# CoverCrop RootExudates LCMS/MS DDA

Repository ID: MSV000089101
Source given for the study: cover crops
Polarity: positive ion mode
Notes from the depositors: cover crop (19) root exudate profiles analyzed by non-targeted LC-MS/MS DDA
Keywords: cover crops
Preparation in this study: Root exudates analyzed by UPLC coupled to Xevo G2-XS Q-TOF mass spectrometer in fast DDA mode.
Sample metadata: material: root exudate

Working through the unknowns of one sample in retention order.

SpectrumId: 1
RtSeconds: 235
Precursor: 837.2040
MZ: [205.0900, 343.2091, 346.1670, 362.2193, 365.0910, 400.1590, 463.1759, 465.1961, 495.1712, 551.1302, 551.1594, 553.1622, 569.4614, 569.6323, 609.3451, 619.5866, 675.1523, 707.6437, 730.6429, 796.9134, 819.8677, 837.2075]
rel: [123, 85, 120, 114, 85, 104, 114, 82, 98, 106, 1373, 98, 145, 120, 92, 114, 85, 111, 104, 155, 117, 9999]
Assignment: Ion formula probably C35H42NaO22+.
Fragment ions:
  837.2075: C35H42NaO22+ (precursor)
  675.1523: C29H32NaO17+
  551.1302: C14H31O22+

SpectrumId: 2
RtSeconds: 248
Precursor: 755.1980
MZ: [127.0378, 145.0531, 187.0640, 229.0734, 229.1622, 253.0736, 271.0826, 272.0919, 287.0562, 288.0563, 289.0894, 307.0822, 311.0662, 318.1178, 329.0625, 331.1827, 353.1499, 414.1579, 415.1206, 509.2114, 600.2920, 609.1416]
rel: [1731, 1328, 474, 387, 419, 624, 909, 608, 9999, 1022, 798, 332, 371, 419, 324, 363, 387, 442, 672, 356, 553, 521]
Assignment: Likely CC(O)(CC(=O)O)CC(=O)OCC1OC(Oc2c(-c3ccc(O)cc3)oc3cc(OC4OC(CO)C(O)C(O)C4O)cc(O)c3c2=O)C(O)C(O)C1O or a close isomer (C33H38O20, [M+H]+).
Fragment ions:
  609.1416: C27H29O16+
  289.0894: C12H17O8+
  287.0562: C15H11O6+
  271.0826: C12H15O7+
  127.0378: C6H7O3+

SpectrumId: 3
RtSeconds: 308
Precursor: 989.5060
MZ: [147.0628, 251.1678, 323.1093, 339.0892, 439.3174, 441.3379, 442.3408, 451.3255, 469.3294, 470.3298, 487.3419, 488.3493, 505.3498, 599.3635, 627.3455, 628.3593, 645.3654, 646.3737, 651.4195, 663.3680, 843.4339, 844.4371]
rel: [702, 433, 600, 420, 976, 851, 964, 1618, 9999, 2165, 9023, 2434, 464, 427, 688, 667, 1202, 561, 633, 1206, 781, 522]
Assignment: Ion formula probably C52H77O18+.
Fragment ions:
  663.3680: C36H55O11+
  651.4195: C40H59O7+
  487.3419: C30H47O5+
  469.3294: C30H45O4+
  451.3255: C23H47O8+
  441.3379: C29H45O3+
  439.3174: C29H43O3+

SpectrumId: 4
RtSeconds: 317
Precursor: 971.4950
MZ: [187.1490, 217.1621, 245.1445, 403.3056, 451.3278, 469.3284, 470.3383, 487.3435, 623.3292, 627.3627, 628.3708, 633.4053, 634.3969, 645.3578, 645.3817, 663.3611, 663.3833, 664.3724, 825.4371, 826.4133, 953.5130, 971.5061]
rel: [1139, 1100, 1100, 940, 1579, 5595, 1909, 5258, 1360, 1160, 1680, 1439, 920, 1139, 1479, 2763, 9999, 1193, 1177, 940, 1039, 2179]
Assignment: Ion formula probably C48H75O20+.
Structure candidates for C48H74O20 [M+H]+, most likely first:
  0.20 Uralsaponin S, CC1OC(OC2C(OC3C(OC4CCC5(C)C(CCC6(C)C5C(=O)C=C5C7CC(C)(C(=O)O)C(O)CC7(C)CCC56C)C4(C)C)OC(C(=O)O)C(O)C3O)OC(CO)C(O)C2O)C(O)C(O)C1O
  0.80 something else
Fragment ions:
  825.4371: C46H65O13+
  663.3833: C29H59O16+
  663.3611: C32H55O14+
  645.3817: C33H57O12+
  645.3578: C36H53O10+
  627.3627: C29H55O14+
  623.3292: C29H51O14+
  487.3435: C30H47O5+
  469.3284: C30H45O4+
  451.3278: C23H47O8+
  403.3056: C22H43O6+
  187.1490: C14H19+

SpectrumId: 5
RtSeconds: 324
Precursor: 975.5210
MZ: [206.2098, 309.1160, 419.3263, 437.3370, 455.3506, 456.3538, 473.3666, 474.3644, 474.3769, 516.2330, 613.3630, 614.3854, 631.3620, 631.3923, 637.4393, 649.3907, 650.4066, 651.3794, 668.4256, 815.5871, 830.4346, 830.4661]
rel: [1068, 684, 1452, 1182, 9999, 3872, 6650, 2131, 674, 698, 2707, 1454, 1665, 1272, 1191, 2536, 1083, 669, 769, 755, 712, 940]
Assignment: Ion formula probably C48H79O20+.
Structure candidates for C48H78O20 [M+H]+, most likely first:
  0.20 CC1OC(OC2C(OC3C(OC4CCC5(C)C(CCC6(C)C5CC=C5C7CC(C)(CO)C(O)C(O)C7(C)CCC56C)C4(C)CO)OC(C(=O)O)C(O)C3O)OC(CO)C(O)C2O)C(O)C(O)C1O
  0.04 CC1OC(OC2C(C(=O)O)OC(OC3CCC4(C)C(CCC5(C)C4CC=C4C6CC(C)(C)C(O)C(O)C6(CO)C(O)CC45C)C3(C)C)C(OC3OC(CO)C(O)C(O)C3O)C2O)C(O)C(O)C1O
  0.76 something else
Fragment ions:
  649.3907: C36H57O10+
  631.3923: C29H59O14+
  613.3630: C32H53O11+
  473.3666: C30H49O4+
  455.3506: C30H47O3+
  437.3370: C30H45O2+
  309.1160: C12H21O9+

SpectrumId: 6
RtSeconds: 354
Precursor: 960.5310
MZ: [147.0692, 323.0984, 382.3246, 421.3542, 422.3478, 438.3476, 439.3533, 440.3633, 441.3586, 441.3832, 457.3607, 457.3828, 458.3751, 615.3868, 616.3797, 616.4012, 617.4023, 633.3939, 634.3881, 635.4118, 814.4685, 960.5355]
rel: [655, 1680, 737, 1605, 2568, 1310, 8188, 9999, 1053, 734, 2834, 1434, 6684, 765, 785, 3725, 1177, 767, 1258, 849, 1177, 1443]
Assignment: Ion formula probably C51H78NO16+.
Fragment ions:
  960.5355: C51H78NO16+ (precursor)
  814.4685: C45H68NO12+
  635.4118: C36H59O9+
  616.3797: C35H54NO8+
  615.3868: C36H55O8+
  457.3828: C34H49+
  439.3533: C30H47O2+
  422.3478: C22H48NO6+
  421.3542: C23H49O6+
  323.0984: C12H19O10+

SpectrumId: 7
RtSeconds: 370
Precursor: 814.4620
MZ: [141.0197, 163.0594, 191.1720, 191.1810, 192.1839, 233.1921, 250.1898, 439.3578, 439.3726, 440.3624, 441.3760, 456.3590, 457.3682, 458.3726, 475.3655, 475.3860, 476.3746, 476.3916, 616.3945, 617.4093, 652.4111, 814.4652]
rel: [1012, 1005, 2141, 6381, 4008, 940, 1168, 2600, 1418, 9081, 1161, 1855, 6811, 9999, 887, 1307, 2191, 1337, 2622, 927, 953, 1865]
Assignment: Ion formula probably C42H69O15+. What was isolated is the M+1 isotope of that ion.

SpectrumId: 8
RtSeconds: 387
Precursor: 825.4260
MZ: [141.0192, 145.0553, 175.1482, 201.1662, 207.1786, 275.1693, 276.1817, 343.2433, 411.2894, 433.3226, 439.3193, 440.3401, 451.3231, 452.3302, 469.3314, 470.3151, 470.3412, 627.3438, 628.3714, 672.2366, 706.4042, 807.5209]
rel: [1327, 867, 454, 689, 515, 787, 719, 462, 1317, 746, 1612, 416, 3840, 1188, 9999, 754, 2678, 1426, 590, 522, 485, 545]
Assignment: Ion formula probably C42H65O16+.
Fragment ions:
  469.3314: C30H45O4+
  439.3193: C29H43O3+
  411.2894: C27H39O3+
  343.2433: C26H31+
  175.1482: C13H19+
  141.0192: C6H5O4+

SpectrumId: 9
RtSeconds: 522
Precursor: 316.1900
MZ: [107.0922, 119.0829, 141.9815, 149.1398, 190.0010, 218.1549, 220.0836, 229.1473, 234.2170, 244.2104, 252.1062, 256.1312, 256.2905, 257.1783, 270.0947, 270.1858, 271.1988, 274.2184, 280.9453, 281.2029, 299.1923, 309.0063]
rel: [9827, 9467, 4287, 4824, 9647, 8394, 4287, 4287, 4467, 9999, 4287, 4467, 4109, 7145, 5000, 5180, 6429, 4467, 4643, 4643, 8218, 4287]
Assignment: Ion formula probably C19H26NO3+.

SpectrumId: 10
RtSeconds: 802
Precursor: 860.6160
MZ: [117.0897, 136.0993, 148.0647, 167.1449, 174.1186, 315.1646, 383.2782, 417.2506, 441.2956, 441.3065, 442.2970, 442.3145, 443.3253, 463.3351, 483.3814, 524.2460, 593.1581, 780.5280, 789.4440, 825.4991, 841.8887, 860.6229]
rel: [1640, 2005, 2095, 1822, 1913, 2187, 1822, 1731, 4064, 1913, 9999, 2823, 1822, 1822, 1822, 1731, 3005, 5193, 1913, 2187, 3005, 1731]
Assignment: Ion formula probably C52H84NaO8+. What was isolated is the M+1 isotope of that ion.

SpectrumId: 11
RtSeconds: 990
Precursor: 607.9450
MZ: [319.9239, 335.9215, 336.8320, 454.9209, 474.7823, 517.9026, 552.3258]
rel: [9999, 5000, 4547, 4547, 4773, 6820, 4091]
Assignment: Likely inorganic or metal-containing ion.

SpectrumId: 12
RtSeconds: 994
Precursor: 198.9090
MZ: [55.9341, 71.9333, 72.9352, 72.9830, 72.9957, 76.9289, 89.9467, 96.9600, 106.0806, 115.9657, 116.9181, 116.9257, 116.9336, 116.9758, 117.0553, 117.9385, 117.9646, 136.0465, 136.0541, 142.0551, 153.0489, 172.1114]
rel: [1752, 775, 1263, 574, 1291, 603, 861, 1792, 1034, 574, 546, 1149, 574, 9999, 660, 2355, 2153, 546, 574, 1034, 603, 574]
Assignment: Likely inorganic or metal-containing ion.

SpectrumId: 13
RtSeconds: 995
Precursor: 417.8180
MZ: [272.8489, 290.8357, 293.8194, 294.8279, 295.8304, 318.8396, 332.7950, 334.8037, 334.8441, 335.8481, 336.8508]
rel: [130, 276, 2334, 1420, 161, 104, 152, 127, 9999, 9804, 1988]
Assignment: Likely inorganic or metal-containing ion.

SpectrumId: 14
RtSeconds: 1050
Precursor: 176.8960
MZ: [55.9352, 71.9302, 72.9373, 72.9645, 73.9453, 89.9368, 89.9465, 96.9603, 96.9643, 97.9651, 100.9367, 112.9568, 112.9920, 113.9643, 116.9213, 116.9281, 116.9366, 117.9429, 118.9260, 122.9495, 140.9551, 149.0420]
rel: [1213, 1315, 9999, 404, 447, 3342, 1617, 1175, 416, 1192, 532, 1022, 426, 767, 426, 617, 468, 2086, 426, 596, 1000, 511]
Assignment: Likely inorganic or metal-containing ion.
